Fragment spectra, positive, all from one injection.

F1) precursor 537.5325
    537.534(999) "precursor"
    282.279(284) "C18H36NO+"
    265.272(147)
    299.310(116)
    266.273(116)
    281.297(107) "C18H37N2+"
    267.279(56)
    264.271(53)
    519.523(52) "C34H67N2O+ (H2O lost)"
    284.291(29)
    253.265(21) "C16H33N2+"
    283.288(13)
Ion formula probably C34H69N2O2+. Estimated probability 0.52. Retention 428 s.
Ranked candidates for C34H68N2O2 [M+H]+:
  N-(1-amino-3-hydroxyoctadec-4-en-2-yl)hexadecanamide, CCCCCCCCCCCCCC=CC(O)C(CN)NC(=O)CCCCCCCCCCCCCCC: 20%
  not listed: 80%

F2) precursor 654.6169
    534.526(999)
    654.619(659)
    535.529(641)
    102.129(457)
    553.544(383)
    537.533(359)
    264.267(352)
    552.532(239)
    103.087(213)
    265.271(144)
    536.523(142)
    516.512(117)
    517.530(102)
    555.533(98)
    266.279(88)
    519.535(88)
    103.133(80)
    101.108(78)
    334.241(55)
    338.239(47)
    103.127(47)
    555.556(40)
Fragments with one fitting formula: 103.087 C4H11N2O+, 102.129 C6H16N+, 101.108 C5H13N2+. Retention 429 s.

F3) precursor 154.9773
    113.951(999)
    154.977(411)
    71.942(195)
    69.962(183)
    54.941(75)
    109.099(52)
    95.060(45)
Reads as inorganic or metal-containing ion. Estimated probability 0.80. Retention 467 s.

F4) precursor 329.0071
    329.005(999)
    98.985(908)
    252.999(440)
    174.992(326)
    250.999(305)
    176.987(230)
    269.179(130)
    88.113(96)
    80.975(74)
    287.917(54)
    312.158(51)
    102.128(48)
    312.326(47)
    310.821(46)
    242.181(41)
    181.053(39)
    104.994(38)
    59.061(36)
Fragments with one fitting formula: 102.128 C6H16N+, 88.113 C5H14N+. Retention 468 s.

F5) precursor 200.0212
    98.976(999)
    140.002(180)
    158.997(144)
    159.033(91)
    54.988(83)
Reads as calcium adduct ion (CaC6H10NO4+). Estimated probability 0.80. Retention 473 s.

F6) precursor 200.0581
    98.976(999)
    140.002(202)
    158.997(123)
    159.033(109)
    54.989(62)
Reads as calcium adduct ion (CaC7H14NO3+). Estimated probability 0.58. Retention 495 s.

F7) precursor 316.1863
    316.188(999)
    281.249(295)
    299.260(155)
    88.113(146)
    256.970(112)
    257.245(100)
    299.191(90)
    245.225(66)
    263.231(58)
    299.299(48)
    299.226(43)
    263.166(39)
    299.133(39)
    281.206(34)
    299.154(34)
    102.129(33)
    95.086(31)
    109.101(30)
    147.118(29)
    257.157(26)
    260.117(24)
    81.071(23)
Fragments with one fitting formula: 147.118 C11H15+, 109.101 C8H13+, 95.086 C7H11+, 81.071 C6H9+. Retention 496 s.

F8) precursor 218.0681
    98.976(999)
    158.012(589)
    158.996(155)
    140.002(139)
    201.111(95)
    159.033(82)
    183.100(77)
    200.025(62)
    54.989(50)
Reads as calcium adduct ion (CaC7H16NO4+). Estimated probability 0.62. Retention 583 s.

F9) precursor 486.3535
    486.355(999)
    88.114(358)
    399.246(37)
Ion formula probably C28H49NNaO4+. Another ion of the same compound would help confirm this. Retention 587 s.

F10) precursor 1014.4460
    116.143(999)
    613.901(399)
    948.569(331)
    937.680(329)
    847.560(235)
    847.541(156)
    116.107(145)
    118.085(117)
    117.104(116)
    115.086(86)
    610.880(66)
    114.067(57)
Fragments with one fitting formula: 116.143 C7H18N+, 115.086 C5H11N2O+. Retention 627 s.

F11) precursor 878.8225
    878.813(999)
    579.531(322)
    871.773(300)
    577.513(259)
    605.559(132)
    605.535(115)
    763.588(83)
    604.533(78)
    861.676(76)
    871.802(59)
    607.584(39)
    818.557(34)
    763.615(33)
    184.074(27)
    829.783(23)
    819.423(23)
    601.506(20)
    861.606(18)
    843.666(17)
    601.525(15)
Ion formula probably C55H108NO6+. This scan alone may not settle the call. Retention 649 s.

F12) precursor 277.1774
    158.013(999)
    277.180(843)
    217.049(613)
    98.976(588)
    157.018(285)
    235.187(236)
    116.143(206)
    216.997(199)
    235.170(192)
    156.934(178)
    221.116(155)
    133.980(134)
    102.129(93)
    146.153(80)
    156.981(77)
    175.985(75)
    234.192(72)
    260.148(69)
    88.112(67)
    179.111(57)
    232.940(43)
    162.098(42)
Ion formula probably C17H25O3+. The call may need more than this one scan. Much of the strong signal is not assigned to this ion. Retention 797 s.

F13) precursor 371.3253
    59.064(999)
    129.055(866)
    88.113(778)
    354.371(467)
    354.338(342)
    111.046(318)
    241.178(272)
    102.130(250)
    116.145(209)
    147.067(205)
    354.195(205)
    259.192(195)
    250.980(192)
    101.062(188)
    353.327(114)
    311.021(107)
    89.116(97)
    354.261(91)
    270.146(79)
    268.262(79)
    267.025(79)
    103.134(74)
Fragments with one fitting formula: 129.055 C6H9O3+, 88.113 C5H14N+. Retention 803 s.

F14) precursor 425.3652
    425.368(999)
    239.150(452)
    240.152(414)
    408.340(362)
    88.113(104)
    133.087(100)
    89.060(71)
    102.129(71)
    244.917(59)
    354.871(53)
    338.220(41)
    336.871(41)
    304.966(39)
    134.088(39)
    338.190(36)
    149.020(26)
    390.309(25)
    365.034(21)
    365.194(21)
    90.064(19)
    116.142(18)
Precursor loses NH3 to 408.340. Fragments with one fitting formula: 133.087 C6H13O3+, 102.129 C6H16N+, 89.060 C4H9O2+, 88.113 C5H14N+. Retention 885 s.

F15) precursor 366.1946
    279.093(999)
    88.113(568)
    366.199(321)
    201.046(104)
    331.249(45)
Tentative formulas, best first: C25H24N3+ 0.08. Retention 1023 s.

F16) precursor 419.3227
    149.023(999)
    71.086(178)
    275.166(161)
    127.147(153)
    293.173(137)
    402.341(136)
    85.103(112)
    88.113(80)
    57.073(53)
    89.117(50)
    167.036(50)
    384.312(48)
Fragments with one fitting formula: 88.113 C5H14N+, 71.086 C5H11+. Retention 1069 s.

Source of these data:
Sample: run type: standard; method: positive mode; material: lipid standards
Study: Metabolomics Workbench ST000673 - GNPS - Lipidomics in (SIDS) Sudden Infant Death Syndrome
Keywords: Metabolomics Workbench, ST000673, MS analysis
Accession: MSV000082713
